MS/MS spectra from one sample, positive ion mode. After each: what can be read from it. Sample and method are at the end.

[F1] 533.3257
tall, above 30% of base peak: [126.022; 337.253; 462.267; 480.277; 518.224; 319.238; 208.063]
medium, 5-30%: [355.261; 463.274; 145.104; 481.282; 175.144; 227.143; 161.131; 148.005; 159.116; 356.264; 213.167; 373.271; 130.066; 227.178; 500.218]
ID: Tentatively taurohyocholic acid, CC(CCC(=O)NCCS(=O)(=O)O)C1CCC2C3C(O)C(O)C4CC(O)CCC4(C)C3CCC12C or a related isomer (C26H45NO7S, [M+NH4]+). Class: Steroids and steroid derivatives. Retention 263 s.
Structure candidates for C26H45NO7S [M+NH4]+, most likely first: 32% taurohyocholic acid, CC(CCC(=O)NCCS(=O)(=O)O)C1CCC2C3C(O)C(O)C4CC(O)CCC4(C)C3CCC12C | 16% CC(CCC(=O)NCCS(=O)(=O)O)C1CCC2C3(O)CCC4CC(O)CCC4(C)C3CC(O)C12C | 3% CC(CCC(=O)NCCS(=O)(=O)O)C1CCC2C3CC(O)C4CC(O)CCC4(C)C3CC(O)C12C | 49% something else
Annotated peaks: m/z 126.022 C2H8NO3S+ | m/z 130.066 C9H8N+ | m/z 145.104 C8H17S+ | m/z 159.116 C12H15+ | m/z 175.144 C8H19N2O2+ | m/z 208.063 C7H14NO4S+ | m/z 213.167 C13H25S+ | m/z 227.143 C16H19O+ | m/z 319.238 C19H31N2O2+ | m/z 373.271 C19H37N2O5+ | m/z 462.267 C26H40NO4S+ (H9NO3 lost) | m/z 463.274 C23H43O7S+ (C3H6N2 lost) | m/z 480.277 C26H42NO5S+ (2 H2O + NH3 lost)

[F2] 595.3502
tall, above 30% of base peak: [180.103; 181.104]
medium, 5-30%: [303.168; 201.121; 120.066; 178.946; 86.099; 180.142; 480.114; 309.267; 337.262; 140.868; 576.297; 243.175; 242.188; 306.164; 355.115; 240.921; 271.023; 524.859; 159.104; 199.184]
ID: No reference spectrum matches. No formula scored well. Small ions: 120.066 C4H10NO3+. Retention 348 s.

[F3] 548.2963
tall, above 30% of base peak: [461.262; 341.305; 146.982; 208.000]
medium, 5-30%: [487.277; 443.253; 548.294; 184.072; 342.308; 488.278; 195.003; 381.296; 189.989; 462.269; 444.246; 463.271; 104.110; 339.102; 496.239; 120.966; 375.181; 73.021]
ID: Tentatively the lipid LPS 18:0 (C24H48NO9P, [M+Na]+). Retention 441 s.
Annotated peaks: m/z 146.982 C2H5NaO4P+ | m/z 184.072 C9H12O4+• | m/z 189.989 C5H5NO5P+ | m/z 195.003 C3H9NaO6P+ | m/z 341.305 C21H41O3+ | m/z 443.253 C21H41NaO6P+ | m/z 461.262 C21H43NaO7P+ (C3H5NO2 lost) | m/z 487.277 C23H45NaO7P+ (CH3NO2 lost) | m/z 488.278 C24H43NO7P+ (H5NaO2 lost) | m/z 548.294 C24H48NNaO9P+ (precursor)

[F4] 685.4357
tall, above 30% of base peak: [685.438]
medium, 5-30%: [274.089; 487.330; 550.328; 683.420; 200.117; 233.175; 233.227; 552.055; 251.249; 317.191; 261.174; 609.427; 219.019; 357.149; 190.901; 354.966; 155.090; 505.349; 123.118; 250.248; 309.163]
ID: Ion formula probably C42H63NaO4P+. This ion alone may not settle the call. Retention 633 s.

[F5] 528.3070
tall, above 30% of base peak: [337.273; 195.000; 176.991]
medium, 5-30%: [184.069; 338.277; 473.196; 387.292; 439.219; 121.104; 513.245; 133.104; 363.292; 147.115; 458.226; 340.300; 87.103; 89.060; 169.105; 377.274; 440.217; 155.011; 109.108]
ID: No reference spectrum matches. No formula scored well. Small ions: 89.060 C4H9O2+. Retention 404 s.

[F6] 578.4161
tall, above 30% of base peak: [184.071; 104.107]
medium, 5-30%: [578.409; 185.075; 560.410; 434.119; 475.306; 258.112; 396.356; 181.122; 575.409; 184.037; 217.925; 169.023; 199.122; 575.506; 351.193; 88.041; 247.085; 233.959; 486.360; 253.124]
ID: The ion is C30H61NO7P+. Retention 500 s.

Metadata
Species: Mus musculus
MS platform: maXis
Preparation in this study: Frozen duodenum extracted with methanol-water (7:3); reverse-phase C18 LC-MS on a Bruker maXis impact HD, electrospray positive mode.
This injection: method: C18 reverse phase, ESI positive, maXis impact HD; material: duodenum tissue; extract: methanol-water (7:3); genotype: specific pathogen free
Title: GF vs. SPF Mouse Duodenum
Tags: duodenum, bile acid, mice
